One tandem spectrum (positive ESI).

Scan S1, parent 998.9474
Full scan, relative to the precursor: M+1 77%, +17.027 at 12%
strong (>30%): 71.0864 [C5H11+] 81.0707 [C6H9+] 95.0863 [C7H11+] 677.6816 713.6458 [C45H86NaO4+] 715.6619 [C45H88NaO4+] 741.6752 [C47H90NaO4+]
medium (5-30%): 69.0707 [C5H9+] 79.0551 [C6H7+] 83.0863 [C6H11+] 85.1020 [C6H13+] 91.0551 [C7H7+] 93.0705 [C7H9+] 97.1019 [C7H13+] 105.0704 [C8H9+] 107.0860 [C8H11+] 109.1017 [C8H13+] 649.6512 [C43H85O3+]
Annotation: Best ion formula, uncertain: C63H125NNaO5+. This ion alone may not settle the call. Elutes at 12.2 min. Collision energy 40.

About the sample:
Species: Homo sapiens
Instrument: Thermo Q Exactive HF hybrid Orbitrap
Run details: material: A549 cells; treatment: mock infection (DMEM only); strain: A549; time: 4 days
Title: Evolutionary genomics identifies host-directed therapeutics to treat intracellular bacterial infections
